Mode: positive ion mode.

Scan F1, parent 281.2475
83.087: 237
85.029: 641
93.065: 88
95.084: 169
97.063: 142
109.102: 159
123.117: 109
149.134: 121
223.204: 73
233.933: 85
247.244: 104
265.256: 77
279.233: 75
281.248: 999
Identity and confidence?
Tentative composition C18H33O2+. A better scan would help confirm this. Eluted at 5.2 min.

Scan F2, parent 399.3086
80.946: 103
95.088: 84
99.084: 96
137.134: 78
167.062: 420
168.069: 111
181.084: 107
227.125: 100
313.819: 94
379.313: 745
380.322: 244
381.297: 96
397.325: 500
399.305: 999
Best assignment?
Tentative composition C21H44NaO5+. Another ion of the same compound would help confirm this. Some main peaks are unassigned, so the spectrum may be mixed. Eluted at 5.1 min.

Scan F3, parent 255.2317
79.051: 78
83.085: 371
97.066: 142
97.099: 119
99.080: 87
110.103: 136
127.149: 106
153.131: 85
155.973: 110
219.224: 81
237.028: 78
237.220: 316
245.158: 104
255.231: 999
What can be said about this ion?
Ion formula C16H31O2+; adduct and structure open. Eluted at 5.0 min.

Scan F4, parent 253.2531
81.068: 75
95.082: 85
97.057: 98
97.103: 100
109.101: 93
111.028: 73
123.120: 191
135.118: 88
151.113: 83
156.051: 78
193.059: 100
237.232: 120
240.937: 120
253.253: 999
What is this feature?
Tentative composition C17H33O+. A better scan would help confirm this. Eluted at 5.2 min.

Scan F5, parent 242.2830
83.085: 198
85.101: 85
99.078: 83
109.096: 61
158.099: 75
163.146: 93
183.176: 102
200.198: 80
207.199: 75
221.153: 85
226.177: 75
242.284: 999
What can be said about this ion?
Ion formula C16H36N+; adduct and structure open. A better scan would help confirm this. Eluted at 5.2 min.

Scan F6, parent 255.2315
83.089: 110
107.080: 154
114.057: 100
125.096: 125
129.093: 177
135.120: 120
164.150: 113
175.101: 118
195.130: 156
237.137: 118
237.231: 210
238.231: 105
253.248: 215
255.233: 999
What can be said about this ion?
Tentative composition C16H31O2+. Eluted at 5.2 min.

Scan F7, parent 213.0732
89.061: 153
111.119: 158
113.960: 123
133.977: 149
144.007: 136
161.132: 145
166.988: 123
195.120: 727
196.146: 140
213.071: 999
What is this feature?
Small ions: 89.061 C4H9O2+. Possible markers: 89.061 (polyethylene glycol unit). Eluted at 5.1 min.

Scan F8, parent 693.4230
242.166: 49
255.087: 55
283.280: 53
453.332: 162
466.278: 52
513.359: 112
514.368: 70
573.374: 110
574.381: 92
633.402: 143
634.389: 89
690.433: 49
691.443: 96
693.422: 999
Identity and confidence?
Mass differences fit C2H4O2 to 633.402, C6H12O6 to 513.359. Eluted at 5.0 min.

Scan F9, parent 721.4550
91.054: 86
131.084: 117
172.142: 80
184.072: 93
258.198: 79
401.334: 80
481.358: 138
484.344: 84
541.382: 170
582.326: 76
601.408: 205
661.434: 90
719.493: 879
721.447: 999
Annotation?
Mass differences fit C2H4O2 to 661.434. Small ions: 91.054 C7H7+. Eluted at 5.0 min.

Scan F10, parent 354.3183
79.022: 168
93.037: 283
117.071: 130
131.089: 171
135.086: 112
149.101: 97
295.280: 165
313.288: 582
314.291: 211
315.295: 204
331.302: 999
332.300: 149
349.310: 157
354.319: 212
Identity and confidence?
No annotation. Eluted at 4.9 min.

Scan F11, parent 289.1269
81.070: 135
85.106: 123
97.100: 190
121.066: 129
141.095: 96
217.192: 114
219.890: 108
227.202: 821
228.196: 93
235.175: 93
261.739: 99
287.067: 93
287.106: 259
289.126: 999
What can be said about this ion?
Small ions: 97.100 C7H13+, 81.070 C6H9+. Eluted at 5.1 min.

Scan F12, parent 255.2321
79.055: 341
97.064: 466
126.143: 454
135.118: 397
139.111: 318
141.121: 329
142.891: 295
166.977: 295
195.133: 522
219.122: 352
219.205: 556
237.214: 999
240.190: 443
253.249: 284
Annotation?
Unknown. Eluted at 5.2 min.

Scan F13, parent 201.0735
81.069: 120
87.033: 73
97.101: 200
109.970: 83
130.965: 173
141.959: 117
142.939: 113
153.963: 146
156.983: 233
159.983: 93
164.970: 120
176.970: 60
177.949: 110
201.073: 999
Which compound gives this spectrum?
Small ions: 97.101 C7H13+, 81.069 C6H9+. Eluted at 5.1 min.

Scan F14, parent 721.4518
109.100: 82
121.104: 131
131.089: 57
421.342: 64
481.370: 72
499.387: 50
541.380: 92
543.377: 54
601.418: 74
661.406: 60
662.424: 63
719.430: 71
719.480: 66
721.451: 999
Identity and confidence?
Unknown. Eluted at 5.2 min.

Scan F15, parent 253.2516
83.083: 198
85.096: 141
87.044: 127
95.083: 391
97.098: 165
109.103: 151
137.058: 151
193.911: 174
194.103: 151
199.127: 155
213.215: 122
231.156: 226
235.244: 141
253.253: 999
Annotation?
Ion formula C17H33O+; adduct and structure open. A better scan would help confirm this. Some main peaks are unassigned, so the spectrum may be mixed. Eluted at 5.1 min.

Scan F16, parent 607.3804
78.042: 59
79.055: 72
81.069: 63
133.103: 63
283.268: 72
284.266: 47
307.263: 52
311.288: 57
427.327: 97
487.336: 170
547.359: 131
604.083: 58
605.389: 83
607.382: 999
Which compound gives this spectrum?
Mass differences fit C2H4O2 to 547.359. Eluted at 5.0 min.

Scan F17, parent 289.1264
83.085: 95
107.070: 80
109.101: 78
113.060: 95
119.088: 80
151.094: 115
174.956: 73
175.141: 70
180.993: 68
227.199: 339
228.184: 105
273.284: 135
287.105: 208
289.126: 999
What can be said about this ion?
Small ions: 113.060 C6H9O2+, 109.101 C8H13+, 107.070 C4H11O3+, 83.085 C6H11+. Eluted at 5.2 min.

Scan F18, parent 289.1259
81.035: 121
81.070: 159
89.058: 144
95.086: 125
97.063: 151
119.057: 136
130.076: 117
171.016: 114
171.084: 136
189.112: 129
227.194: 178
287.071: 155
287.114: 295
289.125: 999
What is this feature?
Small ions: 95.086 C7H11+, 81.070 C6H9+. Eluted at 5.3 min.

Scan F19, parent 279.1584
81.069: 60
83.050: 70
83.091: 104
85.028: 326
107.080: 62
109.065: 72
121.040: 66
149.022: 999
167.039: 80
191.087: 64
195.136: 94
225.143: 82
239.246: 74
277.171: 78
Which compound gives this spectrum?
Likely formula C16H22O4 ([M+H]+, ion C16H23O4+). Class: Benzene and substituted derivatives. Estimated probability 0.83. Eluted at 4.9 min.
Ranked candidates for C16H22O4 [M+H]+: Octyl hydrogen phthalate, CCCCCCCCOC(=O)c1ccccc1C(=O)O, p=7% | Diisobutyl phthalate, CC(C)COC(=O)c1ccccc1C(=O)OCC(C)C, p=5% | 2-Methyl butyl propyl phthalate, CCCOC(=O)c1ccccc1C(=O)OCC(C)CC, p=3% | none of these, p=85%
Fragment ions: 81.069 C6H9+ | 83.050 C5H7O+ | 85.028 C4H5O2+ | 109.065 C7H9O+ | 149.022 C8H5O3+

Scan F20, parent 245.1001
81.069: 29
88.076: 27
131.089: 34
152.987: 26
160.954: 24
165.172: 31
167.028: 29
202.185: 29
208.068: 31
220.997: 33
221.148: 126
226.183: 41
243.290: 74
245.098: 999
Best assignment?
Small ions: 88.076 C4H10NO+, 81.069 C6H9+. Eluted at 5.2 min.

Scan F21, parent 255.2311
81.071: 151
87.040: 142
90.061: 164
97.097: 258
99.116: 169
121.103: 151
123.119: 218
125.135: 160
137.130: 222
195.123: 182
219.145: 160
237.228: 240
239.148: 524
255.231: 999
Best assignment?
Tentative composition C16H31O2+. Some main peaks are unassigned, so the spectrum may be mixed. Eluted at 5.0 min.

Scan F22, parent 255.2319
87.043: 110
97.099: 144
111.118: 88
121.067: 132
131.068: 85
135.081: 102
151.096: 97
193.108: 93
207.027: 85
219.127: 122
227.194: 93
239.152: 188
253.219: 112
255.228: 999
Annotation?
Small ions: 87.043 C4H7O2+. Eluted at 5.0 min.

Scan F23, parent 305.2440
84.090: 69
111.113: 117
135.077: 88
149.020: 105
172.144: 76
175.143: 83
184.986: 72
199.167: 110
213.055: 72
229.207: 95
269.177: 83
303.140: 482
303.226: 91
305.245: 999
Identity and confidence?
Tentative composition C18H34NaO2+. Another ion of the same compound would help confirm this. Eluted at 4.9 min.

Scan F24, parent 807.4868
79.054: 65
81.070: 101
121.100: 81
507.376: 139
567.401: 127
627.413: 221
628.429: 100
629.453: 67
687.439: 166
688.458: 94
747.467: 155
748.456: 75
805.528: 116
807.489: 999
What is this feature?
Tentative composition C42H72NaO13+. Estimated probability 0.51. Eluted at 5.2 min.
Fragment ions: 79.054 C6H7+ | 81.070 C6H9+ | 567.401 C34H56NaO5+ | 627.413 C34H59O10+ | 628.429 C36H61NaO7+• | 687.439 C38H64NaO9+ | 688.458 C40H64O9+• | 807.489 precursor

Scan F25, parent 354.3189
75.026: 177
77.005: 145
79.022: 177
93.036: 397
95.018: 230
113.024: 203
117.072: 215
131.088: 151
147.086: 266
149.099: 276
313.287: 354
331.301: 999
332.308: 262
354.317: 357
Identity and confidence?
Small ions: 113.024 C5H5O3+. Eluted at 4.9 min.

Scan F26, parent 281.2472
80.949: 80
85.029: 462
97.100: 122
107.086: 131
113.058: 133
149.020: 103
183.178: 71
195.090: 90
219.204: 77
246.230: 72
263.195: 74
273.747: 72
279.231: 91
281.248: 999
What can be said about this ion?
Tentative composition C18H33O2+. Eluted at 5.2 min.

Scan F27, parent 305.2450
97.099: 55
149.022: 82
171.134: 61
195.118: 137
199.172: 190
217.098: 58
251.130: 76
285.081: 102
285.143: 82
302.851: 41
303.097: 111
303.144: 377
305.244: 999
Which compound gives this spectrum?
Ion formula C18H34NaO2+; adduct and structure open. Another ion of the same compound would help confirm this. Eluted at 4.8 min.

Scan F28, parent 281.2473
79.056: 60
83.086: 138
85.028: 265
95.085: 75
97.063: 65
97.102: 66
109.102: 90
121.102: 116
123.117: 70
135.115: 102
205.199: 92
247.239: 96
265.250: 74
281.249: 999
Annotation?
Ion formula C18H33O2+; adduct and structure open. Eluted at 5.2 min.

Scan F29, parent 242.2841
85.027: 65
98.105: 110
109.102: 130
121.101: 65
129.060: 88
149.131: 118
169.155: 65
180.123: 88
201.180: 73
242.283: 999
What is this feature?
Ion formula C16H36N+; adduct and structure open. Eluted at 5.2 min.

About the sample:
Mass spectrometer: maXis
Sample metadata: run type: blank; method: RP C18 LC-MS/MS positive, maXis qTOF
Study: AMG 500 antibiotics 09222016
